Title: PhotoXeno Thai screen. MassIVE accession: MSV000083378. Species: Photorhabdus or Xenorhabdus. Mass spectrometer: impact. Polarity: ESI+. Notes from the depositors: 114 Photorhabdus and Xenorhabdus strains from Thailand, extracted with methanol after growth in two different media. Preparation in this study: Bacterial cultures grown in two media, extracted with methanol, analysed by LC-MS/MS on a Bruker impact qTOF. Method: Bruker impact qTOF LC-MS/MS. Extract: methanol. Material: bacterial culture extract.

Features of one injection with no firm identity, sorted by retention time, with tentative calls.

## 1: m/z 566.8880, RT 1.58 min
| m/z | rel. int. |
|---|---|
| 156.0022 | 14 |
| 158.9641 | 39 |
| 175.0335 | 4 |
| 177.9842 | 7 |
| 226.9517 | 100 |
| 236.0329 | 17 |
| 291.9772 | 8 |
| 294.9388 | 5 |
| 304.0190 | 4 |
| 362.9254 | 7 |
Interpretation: Likely salt cluster ion: C8O8F12Na5+.

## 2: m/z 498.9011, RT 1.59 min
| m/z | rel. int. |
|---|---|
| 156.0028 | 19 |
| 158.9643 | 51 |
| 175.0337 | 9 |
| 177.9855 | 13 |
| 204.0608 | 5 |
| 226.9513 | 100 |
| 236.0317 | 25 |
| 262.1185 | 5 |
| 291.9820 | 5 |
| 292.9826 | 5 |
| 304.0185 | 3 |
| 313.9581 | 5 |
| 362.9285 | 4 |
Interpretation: Likely inorganic or metal-containing ion. A better scan would help confirm this.

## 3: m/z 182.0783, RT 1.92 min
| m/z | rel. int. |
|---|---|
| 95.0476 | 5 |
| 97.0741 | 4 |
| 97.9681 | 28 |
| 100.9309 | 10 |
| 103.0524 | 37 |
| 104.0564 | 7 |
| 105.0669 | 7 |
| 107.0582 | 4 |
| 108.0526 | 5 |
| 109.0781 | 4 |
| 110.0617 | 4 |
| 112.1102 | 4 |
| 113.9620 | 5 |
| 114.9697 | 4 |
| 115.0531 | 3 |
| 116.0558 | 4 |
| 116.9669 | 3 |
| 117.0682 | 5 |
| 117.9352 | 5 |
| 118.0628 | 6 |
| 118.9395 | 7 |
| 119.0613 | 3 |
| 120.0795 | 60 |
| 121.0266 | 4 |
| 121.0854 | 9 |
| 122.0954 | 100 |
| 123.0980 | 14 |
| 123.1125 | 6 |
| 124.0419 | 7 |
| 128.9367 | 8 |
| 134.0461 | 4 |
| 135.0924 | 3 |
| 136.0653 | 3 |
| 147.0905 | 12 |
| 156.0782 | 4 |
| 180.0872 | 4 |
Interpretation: Candidate ion formulas, none certain: C9H12NO3+ 0.19. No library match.

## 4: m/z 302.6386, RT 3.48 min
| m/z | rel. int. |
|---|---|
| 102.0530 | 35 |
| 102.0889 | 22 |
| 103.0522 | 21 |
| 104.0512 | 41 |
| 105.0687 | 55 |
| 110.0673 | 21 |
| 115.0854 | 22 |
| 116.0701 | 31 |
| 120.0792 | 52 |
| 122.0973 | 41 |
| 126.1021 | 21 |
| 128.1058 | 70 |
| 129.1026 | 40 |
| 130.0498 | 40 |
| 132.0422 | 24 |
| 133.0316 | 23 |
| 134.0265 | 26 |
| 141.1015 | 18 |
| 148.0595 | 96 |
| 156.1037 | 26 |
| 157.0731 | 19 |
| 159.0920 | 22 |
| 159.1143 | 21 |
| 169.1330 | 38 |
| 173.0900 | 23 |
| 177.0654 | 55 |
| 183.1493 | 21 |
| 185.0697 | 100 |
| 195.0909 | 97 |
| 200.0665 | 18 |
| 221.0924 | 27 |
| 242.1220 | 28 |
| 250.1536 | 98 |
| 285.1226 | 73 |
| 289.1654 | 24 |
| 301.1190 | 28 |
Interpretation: Low-mass fragments fit 102.0530 C4H8NO2+. No formula scored well. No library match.

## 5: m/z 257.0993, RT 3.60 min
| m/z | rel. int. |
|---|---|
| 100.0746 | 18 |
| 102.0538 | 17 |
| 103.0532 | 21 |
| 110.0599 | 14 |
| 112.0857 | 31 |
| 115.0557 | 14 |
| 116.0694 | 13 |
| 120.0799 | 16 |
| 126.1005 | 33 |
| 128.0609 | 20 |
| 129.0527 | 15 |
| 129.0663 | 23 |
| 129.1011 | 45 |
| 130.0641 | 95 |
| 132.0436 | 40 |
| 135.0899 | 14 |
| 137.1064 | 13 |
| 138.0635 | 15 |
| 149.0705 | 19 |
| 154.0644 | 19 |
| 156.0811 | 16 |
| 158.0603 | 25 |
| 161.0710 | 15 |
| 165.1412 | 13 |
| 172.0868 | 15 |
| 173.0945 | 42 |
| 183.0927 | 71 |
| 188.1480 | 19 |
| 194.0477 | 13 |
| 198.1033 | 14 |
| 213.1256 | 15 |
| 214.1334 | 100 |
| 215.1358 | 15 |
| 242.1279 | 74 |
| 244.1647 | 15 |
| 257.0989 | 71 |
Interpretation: Low-mass fragments fit 116.0694 C5H10NO2+, 102.0538 C4H8NO2+. No formula scored well. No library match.

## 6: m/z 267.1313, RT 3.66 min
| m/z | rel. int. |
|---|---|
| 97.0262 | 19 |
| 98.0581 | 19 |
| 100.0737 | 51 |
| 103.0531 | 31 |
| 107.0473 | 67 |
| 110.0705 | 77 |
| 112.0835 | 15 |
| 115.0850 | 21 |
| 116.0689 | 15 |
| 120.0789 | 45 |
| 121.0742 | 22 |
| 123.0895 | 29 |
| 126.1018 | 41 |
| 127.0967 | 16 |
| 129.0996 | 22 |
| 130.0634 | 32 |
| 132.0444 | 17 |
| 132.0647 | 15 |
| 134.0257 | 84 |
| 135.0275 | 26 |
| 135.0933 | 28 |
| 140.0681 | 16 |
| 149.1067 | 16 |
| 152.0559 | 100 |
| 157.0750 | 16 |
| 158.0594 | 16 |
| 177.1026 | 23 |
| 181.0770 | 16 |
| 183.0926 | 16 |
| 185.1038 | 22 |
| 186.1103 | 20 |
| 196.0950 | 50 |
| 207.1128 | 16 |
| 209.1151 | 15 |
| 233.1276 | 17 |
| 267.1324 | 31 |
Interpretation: Neutral losses: C2H4O2 to 207.1128, C6H10O4 to 121.0742. Low-mass fragments fit 116.0689 C5H10NO2+, 115.0850 C5H11N2O+. No formula scored well. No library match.

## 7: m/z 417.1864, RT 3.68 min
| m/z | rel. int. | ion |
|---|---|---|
| 104.0521 | 37 |  |
| 120.0798 | 100 | C8H10N+ |
| 121.0832 | 36 |  |
| 128.1076 | 36 | C7H14NO+ |
| 129.1019 | 97 | C6H13N2O+ |
| 132.0644 | 29 | C5H10NO3+ |
| 133.0322 | 24 |  |
| 149.0225 | 61 | C8H5O3+ |
| 149.0702 | 58 | C8H9N2O+ |
| 160.9888 | 29 |  |
| 165.0925 | 31 |  |
| 169.1329 | 23 | C9H17N2O+ |
| 173.0808 | 48 | C8H13O4+ |
| 181.0954 | 24 | C9H13N2O2+ |
| 182.1184 | 26 | C10H16NO2+ |
| 189.1356 | 39 |  |
| 191.0822 | 35 |  |
| 206.1172 | 81 | C12H16NO2+ |
| 207.1023 | 70 | C12H15O3+ |
| 217.1046 | 31 | C10H17O5+ |
| 224.1271 | 53 | C12H18NO3+ |
| 229.1282 | 33 |  |
| 242.1398 | 30 |  |
| 242.1767 | 49 |  |
| 244.1671 | 23 | C16H22NO+ |
| 257.0869 | 32 | C8H17O9+ |
| 259.0769 | 32 |  |
| 280.1679 | 31 |  |
| 283.1532 | 43 | C15H23O5+ |
| 288.0295 | 37 |  |
| 289.0346 | 41 |  |
| 291.8142 | 31 |  |
| 294.1612 | 40 |  |
| 341.1777 | 27 |  |
| 381.1706 | 23 |  |
| 417.1839 | 54 | precursor |
Interpretation: Ion formula probably C18H29N2O9+. A better scan would help confirm this.

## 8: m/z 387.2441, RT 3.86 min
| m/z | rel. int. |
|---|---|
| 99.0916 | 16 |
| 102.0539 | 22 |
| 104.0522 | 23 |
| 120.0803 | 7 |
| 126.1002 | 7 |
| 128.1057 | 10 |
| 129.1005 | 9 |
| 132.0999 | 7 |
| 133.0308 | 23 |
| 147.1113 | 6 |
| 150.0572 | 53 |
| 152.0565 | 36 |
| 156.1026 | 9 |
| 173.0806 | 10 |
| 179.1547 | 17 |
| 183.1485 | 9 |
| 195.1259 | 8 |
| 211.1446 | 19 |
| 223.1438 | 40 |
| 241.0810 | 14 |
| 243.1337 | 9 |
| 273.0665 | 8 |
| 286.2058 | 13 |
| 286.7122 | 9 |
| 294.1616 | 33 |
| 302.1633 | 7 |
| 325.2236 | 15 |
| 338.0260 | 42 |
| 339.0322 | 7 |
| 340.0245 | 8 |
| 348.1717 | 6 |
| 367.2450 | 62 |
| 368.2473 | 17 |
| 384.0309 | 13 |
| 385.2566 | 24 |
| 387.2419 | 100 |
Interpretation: Low-mass fragments fit 156.1026 C8H14NO2+, 102.0539 C4H8NO2+, 99.0916 C5H11N2+. No formula scored well. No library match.

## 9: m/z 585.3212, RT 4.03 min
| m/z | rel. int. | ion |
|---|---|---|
| 100.0748 | 25 | C5H10NO+ |
| 104.0511 | 34 |  |
| 120.0785 | 50 | C8H10N+ |
| 133.0591 | 25 | C4H9N2O3+ |
| 136.0762 | 46 | C8H10NO+ |
| 143.1173 | 91 | C7H15N2O+ |
| 144.1125 | 25 | C6H14N3O+ |
| 157.0626 | 31 |  |
| 169.1339 | 44 | C9H17N2O+ |
| 171.1126 | 59 | C8H15N2O2+ |
| 183.1495 | 70 | C10H19N2O+ |
| 195.0886 | 39 |  |
| 197.1280 | 31 | C10H17N2O2+ |
| 211.1437 | 81 | C11H19N2O2+ |
| 213.0863 | 35 |  |
| 230.0703 | 30 |  |
| 242.1511 | 52 |  |
| 245.1138 | 63 |  |
| 260.0735 | 26 |  |
| 261.1194 | 31 |  |
| 274.1307 | 28 |  |
| 287.0998 | 26 |  |
| 302.1703 | 61 |  |
| 312.1894 | 25 |  |
| 316.1479 | 30 |  |
| 318.1432 | 33 |  |
| 340.1885 | 27 | C16H26N3O5+ |
| 344.1825 | 100 |  |
| 345.1851 | 44 |  |
| 371.1713 | 29 |  |
| 374.1345 | 48 |  |
| 410.1420 | 26 | C19H24NO9+ |
| 446.7191 | 28 |  |
| 577.3076 | 26 |  |
| 583.2498 | 31 |  |
| 583.3024 | 28 |  |
Interpretation: C26H45N6O9+; most likely C26H44N6O9 as [M+H]+. No structure assigned. A better scan would help confirm this.
Candidates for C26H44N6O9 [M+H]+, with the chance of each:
  CC(C)CC(NC(=O)C(CCC(N)=O)NC(=O)C1CCCN1C(=O)C(N)C(C)C)C(=O)NC(CCC(=O)O)C(=O)O (0.18)
  something else (0.82)

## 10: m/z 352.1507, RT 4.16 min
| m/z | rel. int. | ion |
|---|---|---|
| 117.0543 | 6 | C5H9O3+ |
| 120.0804 | 9 | C8H10N+ |
| 128.1054 | 11 | C7H14NO+ |
| 129.1056 | 8 |  |
| 132.0802 | 6 | C9H10N+ |
| 132.1003 | 8 | C6H14NO2+ |
| 133.1030 | 6 |  |
| 145.0747 | 5 | C9H9N2+ |
| 147.0909 | 100 | C9H11N2+ |
| 148.0939 | 11 |  |
| 159.0915 | 80 | C10H11N2+ |
| 160.0958 | 9 |  |
| 173.0708 | 57 | C10H9N2O+ |
| 173.1071 | 94 | C11H13N2+ |
| 174.0731 | 6 |  |
| 174.1106 | 12 |  |
| 175.0862 | 20 | C10H11N2O+ |
| 185.1073 | 18 | C12H13N2+ |
| 186.1142 | 10 |  |
| 189.1016 | 8 | C11H13N2O+ |
| 197.1072 | 6 | C13H13N2+ |
| 199.1229 | 6 | C13H15N2+ |
| 201.0654 | 30 | C11H9N2O2+ |
| 203.1172 | 10 | C12H15N2O+ |
| 217.0973 | 7 | C12H13N2O2+ |
| 218.0922 | 37 | C11H12N3O2+ |
| 219.0766 | 18 | C11H11N2O3+ |
| 233.1281 | 6 | C13H17N2O2+ |
| 245.1283 | 13 | C14H17N2O2+ |
| 247.1436 | 6 | C14H19N2O2+ |
| 263.1386 | 19 | C14H19N2O3+ (C2H3NO3 lost) |
| 291.1342 | 24 | C15H19N2O4+ (CH3NO2 lost) |
| 317.1123 | 17 | C16H17N2O5+ (H2O + NH3 lost) |
| 334.1398 | 11 | C16H20N3O5+ (H2O lost) |
| 335.1237 | 26 | C16H19N2O6+ (NH3 lost) |
| 352.1505 | 50 | precursor |
Interpretation: Tentatively Cc1cc2nc(C(N)=O)c(=O)n(CC(O)C(O)C(O)CO)c2cc1C (C16H21N3O6, [M+H]+).
Candidates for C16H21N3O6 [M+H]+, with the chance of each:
  Cc1cc2nc(C(N)=O)c(=O)n(CC(O)C(O)C(O)CO)c2cc1C (0.60)
  Cc1ccc2nc(C(N)=O)c(=O)n(CC(O)C(O)C(O)CO)c2c1C (0.08)
  something else (0.32)

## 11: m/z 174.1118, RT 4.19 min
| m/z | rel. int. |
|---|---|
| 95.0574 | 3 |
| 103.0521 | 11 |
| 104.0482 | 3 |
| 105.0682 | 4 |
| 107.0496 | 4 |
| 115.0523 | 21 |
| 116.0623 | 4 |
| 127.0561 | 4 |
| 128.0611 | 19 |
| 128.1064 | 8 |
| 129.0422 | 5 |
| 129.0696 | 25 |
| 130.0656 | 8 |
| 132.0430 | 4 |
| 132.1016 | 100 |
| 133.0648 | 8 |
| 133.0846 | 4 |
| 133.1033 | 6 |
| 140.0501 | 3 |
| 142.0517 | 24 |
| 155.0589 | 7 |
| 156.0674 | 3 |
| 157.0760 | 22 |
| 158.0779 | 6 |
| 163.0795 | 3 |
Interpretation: C8H16NO3+; most likely C8H15NO3 as [M+H]+. No structure assigned. Much of the strong signal is not assigned to this ion.

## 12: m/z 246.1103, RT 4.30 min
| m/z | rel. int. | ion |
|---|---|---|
| 97.0743 | 3 |  |
| 97.9672 | 4 |  |
| 98.0585 | 10 |  |
| 103.0530 | 22 |  |
| 105.0687 | 100 |  |
| 106.0714 | 9 |  |
| 110.0695 | 3 |  |
| 111.0827 | 4 |  |
| 112.0853 | 9 |  |
| 114.1010 | 4 |  |
| 115.0531 | 24 | C9H7+ |
| 115.0850 | 10 |  |
| 116.0592 | 4 |  |
| 117.0559 | 5 |  |
| 118.0643 | 13 | C8H8N+ |
| 120.0788 | 16 |  |
| 122.0962 | 8 | C8H12N+ |
| 128.0497 | 4 |  |
| 129.0924 | 5 |  |
| 130.0641 | 57 | C9H8N+ |
| 130.0957 | 3 |  |
| 131.0677 | 5 |  |
| 132.0801 | 11 | C9H10N+ |
| 138.1272 | 5 | C9H16N+ |
| 142.0651 | 9 | C10H8N+ |
| 143.0691 | 3 |  |
| 144.0802 | 8 | C10H10N+ |
| 146.0590 | 12 | C9H8NO+ |
| 149.0723 | 4 |  |
| 154.0725 | 5 |  |
| 157.1075 | 3 |  |
| 159.0914 | 14 |  |
| 170.0597 | 14 |  |
| 172.0997 | 3 |  |
| 188.0696 | 7 |  |
| 211.1542 | 6 |  |
Interpretation: Ion formula probably C12H17NNaO3+. This ion alone may not settle the call.

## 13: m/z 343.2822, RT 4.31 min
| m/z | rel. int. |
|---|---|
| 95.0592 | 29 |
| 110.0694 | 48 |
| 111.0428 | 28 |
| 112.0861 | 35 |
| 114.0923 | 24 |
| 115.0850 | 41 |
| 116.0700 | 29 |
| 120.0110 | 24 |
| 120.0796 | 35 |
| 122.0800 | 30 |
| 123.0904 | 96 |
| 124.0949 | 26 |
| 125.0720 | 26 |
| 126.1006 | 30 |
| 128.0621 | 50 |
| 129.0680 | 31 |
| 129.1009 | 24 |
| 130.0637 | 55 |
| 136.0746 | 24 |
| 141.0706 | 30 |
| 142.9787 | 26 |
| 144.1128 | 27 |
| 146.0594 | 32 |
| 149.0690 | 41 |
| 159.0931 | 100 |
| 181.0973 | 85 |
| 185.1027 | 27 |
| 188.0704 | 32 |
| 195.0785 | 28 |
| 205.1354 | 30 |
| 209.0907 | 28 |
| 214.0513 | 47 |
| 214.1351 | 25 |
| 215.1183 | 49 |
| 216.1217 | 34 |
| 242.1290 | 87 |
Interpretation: Low-mass fragments fit 125.0720 C6H9N2O+, 122.0800 C4H12NO3+, 116.0700 C5H10NO2+, 115.0850 C5H11N2O+, 114.0923 C6H12NO+. No formula scored well. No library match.

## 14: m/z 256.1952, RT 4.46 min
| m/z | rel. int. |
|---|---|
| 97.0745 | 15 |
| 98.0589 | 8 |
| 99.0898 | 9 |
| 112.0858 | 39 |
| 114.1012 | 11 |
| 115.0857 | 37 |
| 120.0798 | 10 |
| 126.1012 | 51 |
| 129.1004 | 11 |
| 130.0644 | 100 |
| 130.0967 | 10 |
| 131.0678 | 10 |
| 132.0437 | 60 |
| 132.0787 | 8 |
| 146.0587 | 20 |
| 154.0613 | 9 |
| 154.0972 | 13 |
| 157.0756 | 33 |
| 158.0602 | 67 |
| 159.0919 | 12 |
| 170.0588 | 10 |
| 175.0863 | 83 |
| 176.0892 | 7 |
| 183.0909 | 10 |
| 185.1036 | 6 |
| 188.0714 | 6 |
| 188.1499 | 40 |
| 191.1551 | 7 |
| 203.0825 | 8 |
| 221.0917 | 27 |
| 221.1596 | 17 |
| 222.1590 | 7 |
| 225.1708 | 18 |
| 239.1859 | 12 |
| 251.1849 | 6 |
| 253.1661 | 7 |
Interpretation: Neutral losses: H2O + NH3 to 221.1596. No formula scored well. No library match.

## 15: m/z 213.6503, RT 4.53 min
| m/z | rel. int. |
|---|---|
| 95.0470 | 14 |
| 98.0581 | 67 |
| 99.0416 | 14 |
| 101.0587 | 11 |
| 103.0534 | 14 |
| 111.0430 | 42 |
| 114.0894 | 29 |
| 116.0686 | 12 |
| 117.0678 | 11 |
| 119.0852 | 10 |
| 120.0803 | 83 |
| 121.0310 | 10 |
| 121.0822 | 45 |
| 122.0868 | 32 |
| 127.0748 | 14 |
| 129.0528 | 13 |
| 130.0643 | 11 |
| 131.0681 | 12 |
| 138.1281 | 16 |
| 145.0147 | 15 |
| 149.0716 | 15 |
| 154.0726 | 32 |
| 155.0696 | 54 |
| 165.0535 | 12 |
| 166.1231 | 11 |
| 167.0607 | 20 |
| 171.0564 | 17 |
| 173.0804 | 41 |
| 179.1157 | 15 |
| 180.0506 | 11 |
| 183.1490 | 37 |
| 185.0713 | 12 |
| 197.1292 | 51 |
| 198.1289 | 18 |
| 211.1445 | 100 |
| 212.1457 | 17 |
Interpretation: No formula scored well. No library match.

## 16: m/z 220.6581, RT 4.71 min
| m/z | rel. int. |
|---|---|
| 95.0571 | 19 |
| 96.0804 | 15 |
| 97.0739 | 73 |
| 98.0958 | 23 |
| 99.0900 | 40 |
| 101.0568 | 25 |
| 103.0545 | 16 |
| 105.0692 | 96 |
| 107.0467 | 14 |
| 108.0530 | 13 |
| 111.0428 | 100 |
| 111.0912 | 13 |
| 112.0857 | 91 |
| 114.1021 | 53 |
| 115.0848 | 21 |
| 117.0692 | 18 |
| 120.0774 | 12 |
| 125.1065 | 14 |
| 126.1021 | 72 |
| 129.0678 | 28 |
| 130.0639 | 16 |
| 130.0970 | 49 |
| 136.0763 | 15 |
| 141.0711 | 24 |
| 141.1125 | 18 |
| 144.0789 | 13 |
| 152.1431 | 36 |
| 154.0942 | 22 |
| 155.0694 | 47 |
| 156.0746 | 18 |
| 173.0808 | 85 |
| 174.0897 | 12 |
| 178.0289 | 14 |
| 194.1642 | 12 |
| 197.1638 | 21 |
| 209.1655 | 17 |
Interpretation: No formula scored well. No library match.
